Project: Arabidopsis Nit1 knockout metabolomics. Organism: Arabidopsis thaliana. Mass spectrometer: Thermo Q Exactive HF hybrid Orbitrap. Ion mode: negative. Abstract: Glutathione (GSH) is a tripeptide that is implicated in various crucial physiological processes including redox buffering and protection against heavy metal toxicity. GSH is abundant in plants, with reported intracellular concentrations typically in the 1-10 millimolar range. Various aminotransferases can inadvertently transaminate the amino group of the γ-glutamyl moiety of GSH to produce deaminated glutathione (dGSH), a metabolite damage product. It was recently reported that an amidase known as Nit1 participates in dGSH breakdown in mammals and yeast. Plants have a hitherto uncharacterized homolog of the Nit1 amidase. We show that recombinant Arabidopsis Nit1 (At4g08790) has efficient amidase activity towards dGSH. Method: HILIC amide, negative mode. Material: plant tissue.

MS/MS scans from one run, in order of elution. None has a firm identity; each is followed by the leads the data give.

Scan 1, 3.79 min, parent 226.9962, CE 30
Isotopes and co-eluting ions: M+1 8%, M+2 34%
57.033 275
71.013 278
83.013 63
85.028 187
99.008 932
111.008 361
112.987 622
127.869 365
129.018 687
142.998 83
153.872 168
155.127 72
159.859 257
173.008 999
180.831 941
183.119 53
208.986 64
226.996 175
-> Ion formula probably C6H8ClO7-. Confidence 0.79.
Structure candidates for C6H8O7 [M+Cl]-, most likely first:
- O=C1OC(C(O)CO)C2(O)OC12O, p=0.13
- 5-[(1S)-1,2-dihydroxyethyl]-3,3-dihydroxyoxolane-2,4-dione, O=C1OC(C(O)CO)C(=O)C1(O)O, p=0.12
- something else, p=0.75
Assigned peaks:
- 57.033 C3H5O- loss of C3H3ClO6
- 71.013 C3H3O2- loss of C3H5ClO5
- 83.013 C4H3O2- loss of C2H5ClO5
- 85.028 C4H5O2- loss of C2H3ClO5
- 99.008 C4H3O3- loss of C2H5ClO4
- 111.008 C5H3O3- loss of CH5ClO4
- 112.987 C4HO4- loss of C2H7ClO3
- 129.018 C5H5O4- loss of CH3ClO3
- 142.998 C5H3O5- loss of CH5ClO2
- 173.008 C6H5O6- loss of H3ClO
- 208.986 C6H6ClO6- loss of H2O
- 226.996 C6H8ClO7- (precursor)

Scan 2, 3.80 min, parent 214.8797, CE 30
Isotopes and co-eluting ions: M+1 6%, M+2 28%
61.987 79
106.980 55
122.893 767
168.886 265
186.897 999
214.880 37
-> Reads as inorganic or metal-containing ion. Confidence 0.80.

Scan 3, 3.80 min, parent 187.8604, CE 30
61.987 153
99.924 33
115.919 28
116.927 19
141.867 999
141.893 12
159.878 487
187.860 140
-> Reads as inorganic or metal-containing ion. Confidence 0.80.

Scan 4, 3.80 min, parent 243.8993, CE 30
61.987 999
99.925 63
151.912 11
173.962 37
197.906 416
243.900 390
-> Reads as inorganic or metal-containing ion. A better scan would help confirm this. Confidence 0.78.

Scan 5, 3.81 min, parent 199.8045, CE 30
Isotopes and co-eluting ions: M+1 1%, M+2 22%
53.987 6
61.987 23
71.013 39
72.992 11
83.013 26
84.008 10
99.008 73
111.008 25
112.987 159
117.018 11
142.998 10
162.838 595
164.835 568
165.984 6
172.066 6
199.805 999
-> Reads as inorganic or metal-containing ion. Confidence 0.80.

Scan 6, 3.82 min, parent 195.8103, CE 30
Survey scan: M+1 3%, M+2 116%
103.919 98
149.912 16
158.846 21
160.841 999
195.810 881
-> Reads as inorganic or metal-containing ion. Confidence 0.80.

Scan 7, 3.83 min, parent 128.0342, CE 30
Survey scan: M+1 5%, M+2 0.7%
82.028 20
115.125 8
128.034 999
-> Composition C5H6NO3-; not identified further. A better scan would help confirm this. Confidence 0.96.
Assigned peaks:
- 82.028 C4H4NO- loss of CH2O2
- 128.034 C5H6NO3- (precursor)

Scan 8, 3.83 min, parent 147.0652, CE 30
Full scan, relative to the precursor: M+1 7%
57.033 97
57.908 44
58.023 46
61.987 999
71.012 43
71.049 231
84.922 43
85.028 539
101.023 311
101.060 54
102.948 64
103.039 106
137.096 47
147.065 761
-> Composition C6H11O4-; not identified further. Confidence 1.00.
Assigned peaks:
- 57.033 C3H5O- loss of C3H6O3
- 71.049 C4H7O- loss of C2H4O3
- 85.028 C4H5O2- loss of C2H6O2
- 101.023 C4H5O3- loss of C2H6O
- 101.060 C5H9O2- loss of CH2O2
- 103.039 C4H7O3- loss of C2H4O
- 147.065 C6H11O4- (precursor)

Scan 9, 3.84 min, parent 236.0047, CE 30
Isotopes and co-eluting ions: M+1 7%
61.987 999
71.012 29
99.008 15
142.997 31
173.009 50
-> Tentative formulas, best first: C6H6NO9- 0.63; C7H10NO4S2- 0.36. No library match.

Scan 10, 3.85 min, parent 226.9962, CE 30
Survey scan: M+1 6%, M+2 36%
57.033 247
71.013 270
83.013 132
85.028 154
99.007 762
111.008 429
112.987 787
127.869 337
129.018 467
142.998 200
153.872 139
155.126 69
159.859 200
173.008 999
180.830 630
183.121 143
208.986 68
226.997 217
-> Ion formula probably C6H8ClO7-. Confidence 0.79.
Structure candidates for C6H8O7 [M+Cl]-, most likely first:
- O=C1OC(C(O)CO)C2(O)OC12O, p=0.13
- 5-[(1S)-1,2-dihydroxyethyl]-3,3-dihydroxyoxolane-2,4-dione, O=C1OC(C(O)CO)C(=O)C1(O)O, p=0.12
- something else, p=0.75
Assigned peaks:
- 57.033 C3H5O- loss of C3H3ClO6
- 71.013 C3H3O2- loss of C3H5ClO5
- 83.013 C4H3O2- loss of C2H5ClO5
- 85.028 C4H5O2- loss of C2H3ClO5
- 99.007 C4H3O3- loss of C2H5ClO4
- 111.008 C5H3O3- loss of CH5ClO4
- 112.987 C4HO4- loss of C2H7ClO3
- 129.018 C5H5O4- loss of CH3ClO3
- 142.998 C5H3O5- loss of CH5ClO2
- 173.008 C6H5O6- loss of H3ClO
- 226.997 C6H8ClO7- (precursor)

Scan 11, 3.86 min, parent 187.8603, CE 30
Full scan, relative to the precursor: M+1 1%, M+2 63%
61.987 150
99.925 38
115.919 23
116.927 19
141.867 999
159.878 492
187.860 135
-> Reads as inorganic or metal-containing ion. Confidence 0.80.

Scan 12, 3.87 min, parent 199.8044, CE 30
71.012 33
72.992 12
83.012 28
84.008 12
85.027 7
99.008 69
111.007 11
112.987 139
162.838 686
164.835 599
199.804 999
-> Reads as inorganic or metal-containing ion. Confidence 0.80.

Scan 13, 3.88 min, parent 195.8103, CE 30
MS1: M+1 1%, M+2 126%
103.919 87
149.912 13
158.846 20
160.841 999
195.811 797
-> Reads as inorganic or metal-containing ion. Confidence 0.80.

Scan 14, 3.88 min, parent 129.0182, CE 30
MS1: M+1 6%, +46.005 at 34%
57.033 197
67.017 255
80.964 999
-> Composition C5H5O4-; not identified further.

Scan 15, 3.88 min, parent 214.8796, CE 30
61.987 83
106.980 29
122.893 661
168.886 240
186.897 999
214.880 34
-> Reads as inorganic or metal-containing ion. Confidence 0.80.

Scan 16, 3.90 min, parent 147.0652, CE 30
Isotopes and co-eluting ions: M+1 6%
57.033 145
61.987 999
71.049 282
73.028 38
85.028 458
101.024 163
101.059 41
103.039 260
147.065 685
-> Composition C6H11O4-; not identified further. Confidence 1.00.
Assigned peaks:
- 57.033 C3H5O- loss of C3H6O3
- 71.049 C4H7O- loss of C2H4O3
- 85.028 C4H5O2- loss of C2H6O2
- 101.024 C4H5O3- loss of C2H6O
- 101.059 C5H9O2- loss of CH2O2
- 103.039 C4H7O3- loss of C2H4O
- 147.065 C6H11O4- (precursor)

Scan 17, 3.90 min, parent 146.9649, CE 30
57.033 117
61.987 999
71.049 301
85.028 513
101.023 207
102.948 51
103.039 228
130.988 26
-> Reads as inorganic or metal-containing ion. A better scan would help confirm this. Confidence 0.67. The spectrum may be mixed.

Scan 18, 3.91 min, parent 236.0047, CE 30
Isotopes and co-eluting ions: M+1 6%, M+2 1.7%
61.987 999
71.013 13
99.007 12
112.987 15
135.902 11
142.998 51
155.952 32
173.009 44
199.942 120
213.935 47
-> Tentative formulas, best first: C6H6NO9- 0.71; C7H10NO4S2- 0.28. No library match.

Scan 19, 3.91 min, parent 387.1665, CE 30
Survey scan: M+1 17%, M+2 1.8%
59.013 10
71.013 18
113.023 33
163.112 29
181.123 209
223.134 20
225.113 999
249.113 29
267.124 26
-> Likely formula C18H28O9 ([M-H]-, ion C18H27O9-).

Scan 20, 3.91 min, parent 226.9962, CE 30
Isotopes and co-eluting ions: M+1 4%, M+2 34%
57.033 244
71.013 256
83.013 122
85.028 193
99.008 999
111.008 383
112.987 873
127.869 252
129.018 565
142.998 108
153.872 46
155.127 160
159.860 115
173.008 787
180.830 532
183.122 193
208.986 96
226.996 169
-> Ion formula probably C6H8ClO7-. Confidence 0.79.
Structure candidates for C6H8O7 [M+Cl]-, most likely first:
- O=C1OC(C(O)CO)C2(O)OC12O, p=0.13
- 5-[(1S)-1,2-dihydroxyethyl]-3,3-dihydroxyoxolane-2,4-dione, O=C1OC(C(O)CO)C(=O)C1(O)O, p=0.12
- something else, p=0.75
Assigned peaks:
- 57.033 C3H5O- loss of C3H3ClO6
- 71.013 C3H3O2- loss of C3H5ClO5
- 83.013 C4H3O2- loss of C2H5ClO5
- 85.028 C4H5O2- loss of C2H3ClO5
- 99.008 C4H3O3- loss of C2H5ClO4
- 111.008 C5H3O3- loss of CH5ClO4
- 112.987 C4HO4- loss of C2H7ClO3
- 129.018 C5H5O4- loss of CH3ClO3
- 142.998 C5H3O5- loss of CH5ClO2
- 173.008 C6H5O6- loss of H3ClO
- 208.986 C6H6ClO6- loss of H2O
- 226.996 C6H8ClO7- (precursor)

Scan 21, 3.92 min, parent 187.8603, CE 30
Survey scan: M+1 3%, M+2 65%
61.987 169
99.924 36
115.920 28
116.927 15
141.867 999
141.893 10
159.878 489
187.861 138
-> Reads as inorganic or metal-containing ion. Confidence 0.80.

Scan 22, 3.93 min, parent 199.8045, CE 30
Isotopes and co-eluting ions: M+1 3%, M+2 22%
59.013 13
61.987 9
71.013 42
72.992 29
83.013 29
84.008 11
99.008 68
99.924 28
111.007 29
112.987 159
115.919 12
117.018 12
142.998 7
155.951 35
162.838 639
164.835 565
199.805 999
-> Reads as inorganic or metal-containing ion. Confidence 0.80.

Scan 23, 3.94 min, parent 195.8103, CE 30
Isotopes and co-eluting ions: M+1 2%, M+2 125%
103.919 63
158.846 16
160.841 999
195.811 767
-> Reads as inorganic or metal-containing ion. Confidence 0.80.

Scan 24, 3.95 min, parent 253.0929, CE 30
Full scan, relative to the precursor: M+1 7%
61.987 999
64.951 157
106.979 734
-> Ion formula probably C9H17O8-. A better scan would help confirm this. Much of the strong signal is not assigned to this ion.

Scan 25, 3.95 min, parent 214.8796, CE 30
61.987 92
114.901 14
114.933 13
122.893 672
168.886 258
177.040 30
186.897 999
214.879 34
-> Reads as inorganic or metal-containing ion. Confidence 0.80.
